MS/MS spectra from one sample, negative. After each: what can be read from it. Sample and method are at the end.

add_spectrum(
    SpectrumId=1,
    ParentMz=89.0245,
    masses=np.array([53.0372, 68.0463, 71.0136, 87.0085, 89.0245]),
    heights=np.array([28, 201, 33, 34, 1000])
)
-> Likely formula C3H6O3 ([M-H]-, ion C3H5O3-). Eluted at 790 s. Collision energy 30.

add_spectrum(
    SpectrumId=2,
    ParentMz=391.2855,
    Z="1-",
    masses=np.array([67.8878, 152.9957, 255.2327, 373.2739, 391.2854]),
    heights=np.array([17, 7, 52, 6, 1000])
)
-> Likely formula C24H40O4 ([M-H]-, ion C24H39O4-). Eluted at 794 s. Collision energy 30.
Candidates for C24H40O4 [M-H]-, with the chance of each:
  2-(3,4-dihydroxyphenyl)ethyl hexadecanoate, CCCCCCCCCCCCCCCC(=O)OCCc1ccc(O)c(O)c1 (28%)
  none of these (72%)
Peak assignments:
  255.2327: C16H31O2- (loss of C8H8O2)
  373.2739: C24H37O3- (loss of H2O)
  391.2854: precursor

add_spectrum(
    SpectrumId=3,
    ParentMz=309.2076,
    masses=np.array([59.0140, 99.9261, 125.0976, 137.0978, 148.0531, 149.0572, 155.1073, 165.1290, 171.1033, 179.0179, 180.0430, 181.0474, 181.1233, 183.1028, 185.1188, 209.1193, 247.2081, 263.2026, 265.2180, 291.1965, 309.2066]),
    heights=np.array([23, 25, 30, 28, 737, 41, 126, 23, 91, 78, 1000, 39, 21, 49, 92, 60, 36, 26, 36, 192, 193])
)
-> Ion formula C18H29O4-; adduct and structure open. The spectrum may be mixed. Eluted at 795 s. Collision energy 30.
Peak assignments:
  148.0531: C9H8O2-•
  155.1073: C9H15O2- (loss of C9H14O2)
  171.1033: C9H15O3- (loss of C9H14O)
  183.1028: C10H15O3- (loss of C8H14O)
  185.1188: C10H17O3- (loss of C8H12O)
  209.1193: C12H17O3- (loss of C6H12O)
  291.1965: C18H27O3- (loss of H2O)
  309.2066: precursor

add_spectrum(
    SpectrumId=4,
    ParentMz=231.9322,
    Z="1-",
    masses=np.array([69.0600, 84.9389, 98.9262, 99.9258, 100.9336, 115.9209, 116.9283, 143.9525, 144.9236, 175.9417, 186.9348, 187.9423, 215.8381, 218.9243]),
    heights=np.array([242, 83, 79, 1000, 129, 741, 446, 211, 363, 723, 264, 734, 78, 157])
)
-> Likely inorganic or metal-containing ion. Eluted at 798 s. Collision energy 30.

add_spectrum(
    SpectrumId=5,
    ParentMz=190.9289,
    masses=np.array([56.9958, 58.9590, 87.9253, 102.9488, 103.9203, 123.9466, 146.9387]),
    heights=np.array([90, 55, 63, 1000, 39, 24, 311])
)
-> Likely inorganic or metal-containing ion. Eluted at 805 s. Collision energy 30.

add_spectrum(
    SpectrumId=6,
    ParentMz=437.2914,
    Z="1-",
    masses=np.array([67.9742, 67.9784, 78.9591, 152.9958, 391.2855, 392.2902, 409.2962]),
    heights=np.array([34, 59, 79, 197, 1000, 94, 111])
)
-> Best ion formula, uncertain: C25H41O6-. This ion alone may not settle the call. Eluted at 812 s. Collision energy 30.
Peak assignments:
  391.2855: C24H39O4- (loss of CH2O2)
  409.2962: C24H41O5- (loss of CO)

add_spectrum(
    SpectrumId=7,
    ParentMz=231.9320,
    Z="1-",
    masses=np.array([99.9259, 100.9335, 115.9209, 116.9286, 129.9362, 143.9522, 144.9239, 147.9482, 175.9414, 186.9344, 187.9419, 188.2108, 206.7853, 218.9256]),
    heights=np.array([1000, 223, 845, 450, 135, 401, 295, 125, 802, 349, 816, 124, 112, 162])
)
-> Likely inorganic or metal-containing ion. Eluted at 813 s. Collision energy 30.

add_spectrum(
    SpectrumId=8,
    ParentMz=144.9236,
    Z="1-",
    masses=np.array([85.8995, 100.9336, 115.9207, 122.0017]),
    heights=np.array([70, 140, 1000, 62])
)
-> Likely inorganic or metal-containing ion. Eluted at 820 s. Collision energy 30.

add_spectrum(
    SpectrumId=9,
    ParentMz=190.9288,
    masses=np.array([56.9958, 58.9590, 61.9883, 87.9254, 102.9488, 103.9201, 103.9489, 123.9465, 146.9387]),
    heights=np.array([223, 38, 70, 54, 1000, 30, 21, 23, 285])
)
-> Likely inorganic or metal-containing ion. Eluted at 820 s. Collision energy 30.

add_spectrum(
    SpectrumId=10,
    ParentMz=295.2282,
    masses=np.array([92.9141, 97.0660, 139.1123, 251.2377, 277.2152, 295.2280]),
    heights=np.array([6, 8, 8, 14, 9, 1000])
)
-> Likely formula C18H32O3 ([M-H]-, ion C18H31O3-). Eluted at 825 s. Collision energy 30.
Peak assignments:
  97.0660: C6H9O- (loss of C12H22O2)
  139.1123: C9H15O- (loss of C9H16O2)
  251.2377: C17H31O- (loss of CO2)
  295.2280: precursor

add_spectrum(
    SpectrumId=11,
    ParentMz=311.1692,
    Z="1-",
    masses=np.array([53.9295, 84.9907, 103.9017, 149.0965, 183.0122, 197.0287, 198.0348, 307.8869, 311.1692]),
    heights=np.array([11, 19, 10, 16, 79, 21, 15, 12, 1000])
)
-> Best ion formula, uncertain: C17H27O3S-. Eluted at 827 s. Collision energy 30.
Candidates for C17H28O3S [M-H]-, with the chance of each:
  C11-LAS, CCCCCCC(CCCC)c1ccc(S(=O)(=O)O)cc1 (28%)
  4-undecan-3-ylbenzenesulfonic acid, CCCCCCCCC(CC)c1ccc(S(=O)(=O)O)cc1 (13%)
  4-undecylbenzenesulfonic acid, CCCCCCCCCCCc1ccc(S(=O)(=O)O)cc1 (8%)
  none of these (51%)
Peak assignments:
  149.0965: C10H13O- (loss of C7H14O2S)
  183.0122: C8H7O3S- (loss of C9H20)
  197.0287: C9H9O3S- (loss of C8H18)
  198.0348: C9H10O3S-•
  311.1692: precursor

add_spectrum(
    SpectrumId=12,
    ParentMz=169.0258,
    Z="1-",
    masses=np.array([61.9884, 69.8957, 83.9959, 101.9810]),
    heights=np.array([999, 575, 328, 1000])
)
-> Best ion formula, uncertain: C6H5N2O4-. Eluted at 828 s. Collision energy 30.

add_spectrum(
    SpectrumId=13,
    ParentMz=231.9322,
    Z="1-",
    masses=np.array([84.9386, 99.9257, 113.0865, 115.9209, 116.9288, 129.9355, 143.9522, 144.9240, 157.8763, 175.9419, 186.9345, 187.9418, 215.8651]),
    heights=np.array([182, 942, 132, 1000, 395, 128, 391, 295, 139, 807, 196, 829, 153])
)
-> Likely inorganic or metal-containing ion. Eluted at 829 s. Collision energy 30.

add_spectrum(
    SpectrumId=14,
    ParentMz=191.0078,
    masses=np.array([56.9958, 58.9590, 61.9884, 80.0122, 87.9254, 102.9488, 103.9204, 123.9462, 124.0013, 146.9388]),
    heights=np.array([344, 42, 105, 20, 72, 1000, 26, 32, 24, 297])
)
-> Best ion formula, uncertain: C6H4N2NaO4-. This ion alone may not settle the call. Some main peaks are unassigned, so the spectrum may be mixed. Eluted at 834 s. Collision energy 30.

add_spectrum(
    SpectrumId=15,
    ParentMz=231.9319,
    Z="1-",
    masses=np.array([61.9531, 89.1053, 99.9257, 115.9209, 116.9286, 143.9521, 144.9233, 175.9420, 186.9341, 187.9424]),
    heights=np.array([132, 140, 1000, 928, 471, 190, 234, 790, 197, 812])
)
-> Likely inorganic or metal-containing ion. Eluted at 845 s. Collision energy 30.

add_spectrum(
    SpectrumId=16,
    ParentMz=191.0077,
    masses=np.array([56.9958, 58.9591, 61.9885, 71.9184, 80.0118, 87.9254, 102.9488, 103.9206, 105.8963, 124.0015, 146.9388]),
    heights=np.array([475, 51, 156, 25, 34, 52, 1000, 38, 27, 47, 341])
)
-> Best ion formula, uncertain: C6H4N2NaO4-. This ion alone may not settle the call. Some main peaks are unassigned, so the spectrum may be mixed. Eluted at 849 s. Collision energy 30.

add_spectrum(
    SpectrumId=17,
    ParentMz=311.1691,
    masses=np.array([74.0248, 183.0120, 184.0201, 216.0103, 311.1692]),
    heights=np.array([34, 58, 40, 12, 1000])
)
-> Likely formula C17H28O3S ([M-H]-, ion C17H27O3S-). Class: Benzene and substituted derivatives. Eluted at 857 s. Collision energy 30.
Candidates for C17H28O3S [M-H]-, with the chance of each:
  4-undecan-3-ylbenzenesulfonic acid, CCCCCCCCC(CC)c1ccc(S(=O)(=O)O)cc1 (27%)
  4-undecylbenzenesulfonic acid, CCCCCCCCCCCc1ccc(S(=O)(=O)O)cc1 (9%)
  4-undecan-2-ylbenzenesulfonic acid, CCCCCCCCCC(C)c1ccc(S(=O)(=O)O)cc1 (9%)
  C11-LAS, CCCCCCC(CCCC)c1ccc(S(=O)(=O)O)cc1 (4%)
  none of these (51%)
Peak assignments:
  183.0120: C8H7O3S- (loss of C9H20)
  184.0201: C8H8O3S-•
  311.1692: precursor

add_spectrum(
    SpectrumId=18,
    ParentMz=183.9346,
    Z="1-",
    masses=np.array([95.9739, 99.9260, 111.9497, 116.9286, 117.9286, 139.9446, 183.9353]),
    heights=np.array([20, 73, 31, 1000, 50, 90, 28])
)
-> Likely inorganic or metal-containing ion. Eluted at 859 s. Collision energy 30.

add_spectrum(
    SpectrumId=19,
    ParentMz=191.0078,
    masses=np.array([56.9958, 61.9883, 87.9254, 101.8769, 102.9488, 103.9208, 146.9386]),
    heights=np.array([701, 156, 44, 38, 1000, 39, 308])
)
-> Best ion formula, uncertain: C6H4N2NaO4-. This ion alone may not settle the call. Some main peaks are unassigned, so the spectrum may be mixed. Eluted at 865 s. Collision energy 30.

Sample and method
Mass spectrometer: Thermo Scientific Q Exactive Plus
Accession: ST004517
